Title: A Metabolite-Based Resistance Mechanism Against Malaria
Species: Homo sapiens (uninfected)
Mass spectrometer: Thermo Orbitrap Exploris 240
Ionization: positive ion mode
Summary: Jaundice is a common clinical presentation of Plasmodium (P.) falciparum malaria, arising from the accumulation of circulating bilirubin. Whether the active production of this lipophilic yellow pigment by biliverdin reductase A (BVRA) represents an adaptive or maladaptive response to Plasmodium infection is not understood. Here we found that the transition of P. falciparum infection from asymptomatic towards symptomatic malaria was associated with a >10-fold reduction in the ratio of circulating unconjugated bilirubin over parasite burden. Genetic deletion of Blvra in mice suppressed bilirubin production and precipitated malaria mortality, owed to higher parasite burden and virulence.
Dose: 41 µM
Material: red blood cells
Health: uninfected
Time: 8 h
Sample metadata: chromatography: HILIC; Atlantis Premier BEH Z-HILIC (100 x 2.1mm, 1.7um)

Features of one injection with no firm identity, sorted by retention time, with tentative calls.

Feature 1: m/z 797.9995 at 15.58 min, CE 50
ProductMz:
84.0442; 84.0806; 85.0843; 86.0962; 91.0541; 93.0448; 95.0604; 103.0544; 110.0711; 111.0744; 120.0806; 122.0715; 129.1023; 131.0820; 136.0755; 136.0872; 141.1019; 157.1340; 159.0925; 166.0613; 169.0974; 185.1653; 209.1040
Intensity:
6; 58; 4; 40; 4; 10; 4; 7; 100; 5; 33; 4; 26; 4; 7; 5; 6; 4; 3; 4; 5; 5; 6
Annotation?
Small ions: 141.1019 C7H13N2O+, 136.0755 C8H10NO+, 129.1023 C6H13N2O+, 120.0806 C8H10N+, 110.0711 C5H8N3+, 103.0544 C8H7+, 93.0448 C5H5N2+, 86.0962 C5H12N+, 84.0806 C5H10N+, 84.0442 C4H6NO+. Possible markers: 120.0806 (phenylalanine immonium), 110.0711 (histidine immonium), 86.0962 (leucine or isoleucine immonium). No formula scored well. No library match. The spectrum may be mixed.

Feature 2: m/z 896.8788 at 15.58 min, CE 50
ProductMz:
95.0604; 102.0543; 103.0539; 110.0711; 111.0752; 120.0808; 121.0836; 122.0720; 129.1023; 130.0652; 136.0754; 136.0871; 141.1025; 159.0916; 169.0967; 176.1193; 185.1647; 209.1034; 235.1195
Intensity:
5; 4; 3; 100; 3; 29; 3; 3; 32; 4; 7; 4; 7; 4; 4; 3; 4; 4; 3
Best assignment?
Small ions: 141.1025 C7H13N2O+, 136.0754 C8H10NO+, 129.1023 C6H13N2O+, 120.0808 C8H10N+, 110.0711 C5H8N3+. Possible markers: 120.0808 (phenylalanine immonium), 110.0711 (histidine immonium). No formula scored well. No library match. The spectrum may be mixed.

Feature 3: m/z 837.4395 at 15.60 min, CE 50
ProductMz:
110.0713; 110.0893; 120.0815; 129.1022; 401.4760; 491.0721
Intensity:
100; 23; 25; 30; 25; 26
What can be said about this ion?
Small ions: 129.1022 C6H13N2O+, 110.0713 C5H8N3+. Possible markers: 110.0713 (histidine immonium). No formula scored well. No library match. The spectrum may be mixed.

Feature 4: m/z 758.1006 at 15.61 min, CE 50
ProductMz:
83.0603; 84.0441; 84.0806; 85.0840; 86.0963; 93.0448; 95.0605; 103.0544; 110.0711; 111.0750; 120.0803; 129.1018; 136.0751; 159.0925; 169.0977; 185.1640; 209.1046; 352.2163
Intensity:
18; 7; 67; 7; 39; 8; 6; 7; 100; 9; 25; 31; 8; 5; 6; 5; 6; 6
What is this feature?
Small ions: 136.0751 C8H10NO+, 129.1018 C6H13N2O+, 120.0803 C8H10N+, 110.0711 C5H8N3+, 103.0544 C8H7+, 95.0605 C5H7N2+, 93.0448 C5H5N2+, 86.0963 C5H12N+, 84.0806 C5H10N+, 84.0441 C4H6NO+, 83.0603 C4H7N2+. Possible markers: 120.0803 (phenylalanine immonium), 110.0711 (histidine immonium), 86.0963 (leucine or isoleucine immonium). No formula scored well. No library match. The spectrum may be mixed.

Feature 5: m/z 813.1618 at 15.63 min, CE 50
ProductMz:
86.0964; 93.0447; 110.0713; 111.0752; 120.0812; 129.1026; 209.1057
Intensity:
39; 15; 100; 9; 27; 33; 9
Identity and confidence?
Small ions: 129.1026 C6H13N2O+, 110.0713 C5H8N3+, 93.0447 C5H5N2+, 86.0964 C5H12N+. Possible markers: 110.0713 (histidine immonium), 86.0964 (leucine or isoleucine immonium). No formula scored well. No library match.

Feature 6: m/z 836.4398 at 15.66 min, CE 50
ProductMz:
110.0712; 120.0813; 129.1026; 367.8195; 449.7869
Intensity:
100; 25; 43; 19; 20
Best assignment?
Best ion formula, uncertain: C40H58N11O9+. (p = 0.57).
Assigned peaks: m/z 110.0712 C5H8N3+; m/z 120.0813 C8H10N+; m/z 129.1026 C6H13N2O+

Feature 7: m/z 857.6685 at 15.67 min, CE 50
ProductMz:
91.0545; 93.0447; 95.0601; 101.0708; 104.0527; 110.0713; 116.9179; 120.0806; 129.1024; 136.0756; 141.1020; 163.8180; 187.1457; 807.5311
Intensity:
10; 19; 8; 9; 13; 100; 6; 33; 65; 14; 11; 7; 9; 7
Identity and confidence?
Small ions: 141.1020 C7H13N2O+, 136.0756 C8H10NO+, 129.1024 C6H13N2O+, 120.0806 C8H10N+, 110.0713 C5H8N3+, 101.0708 C4H9N2O+, 95.0601 C5H7N2+, 93.0447 C5H5N2+, 91.0545 C7H7+. Possible markers: 120.0806 (phenylalanine immonium), 110.0713 (histidine immonium). No formula scored well. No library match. The spectrum may be mixed.

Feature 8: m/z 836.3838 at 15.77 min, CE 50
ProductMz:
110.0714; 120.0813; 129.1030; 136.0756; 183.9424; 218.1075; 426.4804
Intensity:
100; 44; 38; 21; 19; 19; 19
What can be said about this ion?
Small ions: 136.0756 C8H10NO+, 110.0714 C5H8N3+. Possible markers: 136.0756 (tyrosine immonium), 110.0714 (histidine immonium). No formula scored well. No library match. The spectrum may be mixed.

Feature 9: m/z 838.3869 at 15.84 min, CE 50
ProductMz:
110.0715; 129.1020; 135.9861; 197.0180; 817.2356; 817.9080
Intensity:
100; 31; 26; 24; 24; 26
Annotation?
Small ions: 129.1020 C6H13N2O+, 110.0715 C5H8N3+. Possible markers: 110.0715 (histidine immonium). No formula scored well. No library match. The spectrum may be mixed.

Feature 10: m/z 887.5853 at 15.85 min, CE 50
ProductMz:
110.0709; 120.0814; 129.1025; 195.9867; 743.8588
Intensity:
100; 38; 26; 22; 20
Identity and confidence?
Small ions: 129.1025 C6H13N2O+, 110.0709 C5H8N3+. Possible markers: 110.0709 (histidine immonium). No formula scored well. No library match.

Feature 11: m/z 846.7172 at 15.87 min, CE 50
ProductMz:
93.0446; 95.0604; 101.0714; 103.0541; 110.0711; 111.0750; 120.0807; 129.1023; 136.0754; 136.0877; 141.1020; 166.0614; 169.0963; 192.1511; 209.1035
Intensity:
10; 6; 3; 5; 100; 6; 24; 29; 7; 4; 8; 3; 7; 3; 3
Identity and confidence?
Small ions: 141.1020 C7H13N2O+, 136.0754 C8H10NO+, 129.1023 C6H13N2O+, 120.0807 C8H10N+, 110.0711 C5H8N3+, 95.0604 C5H7N2+, 93.0446 C5H5N2+. Possible markers: 120.0807 (phenylalanine immonium), 110.0711 (histidine immonium). No formula scored well. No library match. The spectrum may be mixed.

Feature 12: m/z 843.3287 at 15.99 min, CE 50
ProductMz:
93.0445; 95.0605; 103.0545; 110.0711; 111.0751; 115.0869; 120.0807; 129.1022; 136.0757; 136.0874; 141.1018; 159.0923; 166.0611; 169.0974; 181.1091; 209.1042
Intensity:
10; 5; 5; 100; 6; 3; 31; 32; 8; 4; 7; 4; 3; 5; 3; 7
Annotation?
Small ions: 141.1018 C7H13N2O+, 136.0757 C8H10NO+, 129.1022 C6H13N2O+, 120.0807 C8H10N+, 110.0711 C5H8N3+, 103.0545 C8H7+, 95.0605 C5H7N2+, 93.0445 C5H5N2+. Possible markers: 120.0807 (phenylalanine immonium), 110.0711 (histidine immonium). No formula scored well. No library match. The spectrum may be mixed.

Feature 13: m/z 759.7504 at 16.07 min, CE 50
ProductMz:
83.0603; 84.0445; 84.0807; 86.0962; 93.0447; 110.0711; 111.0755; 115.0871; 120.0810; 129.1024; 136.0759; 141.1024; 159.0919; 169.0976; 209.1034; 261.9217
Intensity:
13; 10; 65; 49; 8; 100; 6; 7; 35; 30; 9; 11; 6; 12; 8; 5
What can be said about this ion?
Small ions: 159.0919 C10H11N2+, 141.1024 C7H13N2O+, 136.0759 C8H10NO+, 129.1024 C6H13N2O+, 120.0810 C8H10N+, 110.0711 C5H8N3+, 93.0447 C5H5N2+, 86.0962 C5H12N+, 84.0807 C5H10N+, 84.0445 C4H6NO+, 83.0603 C4H7N2+. Possible markers: 120.0810 (phenylalanine immonium), 110.0711 (histidine immonium), 86.0962 (leucine or isoleucine immonium). No formula scored well. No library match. The spectrum may be mixed.

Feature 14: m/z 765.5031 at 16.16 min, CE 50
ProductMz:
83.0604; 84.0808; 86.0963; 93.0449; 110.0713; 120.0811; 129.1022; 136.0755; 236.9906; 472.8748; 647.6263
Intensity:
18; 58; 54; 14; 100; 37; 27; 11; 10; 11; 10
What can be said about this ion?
Small ions: 136.0755 C8H10NO+, 129.1022 C6H13N2O+, 120.0811 C8H10N+, 110.0713 C5H8N3+, 93.0449 C5H5N2+, 86.0963 C5H12N+, 84.0808 C5H10N+, 83.0604 C4H7N2+. Possible markers: 120.0811 (phenylalanine immonium), 110.0713 (histidine immonium), 86.0963 (leucine or isoleucine immonium). No formula scored well. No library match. The spectrum may be mixed.

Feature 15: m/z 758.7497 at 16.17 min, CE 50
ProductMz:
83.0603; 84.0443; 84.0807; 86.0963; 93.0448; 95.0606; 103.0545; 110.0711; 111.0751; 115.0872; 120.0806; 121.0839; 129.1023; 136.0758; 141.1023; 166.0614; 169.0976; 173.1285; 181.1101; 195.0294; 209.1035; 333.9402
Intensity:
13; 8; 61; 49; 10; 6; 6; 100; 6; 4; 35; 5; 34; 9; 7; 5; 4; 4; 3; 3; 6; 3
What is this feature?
Small ions: 141.1023 C7H13N2O+, 136.0758 C8H10NO+, 129.1023 C6H13N2O+, 120.0806 C8H10N+, 110.0711 C5H8N3+, 103.0545 C8H7+, 95.0606 C5H7N2+, 93.0448 C5H5N2+, 86.0963 C5H12N+, 84.0807 C5H10N+, 84.0443 C4H6NO+, 83.0603 C4H7N2+. Possible markers: 120.0806 (phenylalanine immonium), 110.0711 (histidine immonium), 86.0963 (leucine or isoleucine immonium). Tentative formulas, best first: C49H96N3O2+ (83% of fragment height). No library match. The spectrum may be mixed.

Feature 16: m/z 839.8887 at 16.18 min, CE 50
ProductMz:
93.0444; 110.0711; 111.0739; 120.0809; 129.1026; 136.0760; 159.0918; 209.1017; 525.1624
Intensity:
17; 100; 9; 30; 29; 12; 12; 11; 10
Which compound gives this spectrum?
Small ions: 159.0918 C10H11N2+, 136.0760 C8H10NO+, 129.1026 C6H13N2O+, 120.0809 C8H10N+, 110.0711 C5H8N3+, 93.0444 C5H5N2+. Possible markers: 120.0809 (phenylalanine immonium), 110.0711 (histidine immonium). No formula scored well. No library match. The spectrum may be mixed.
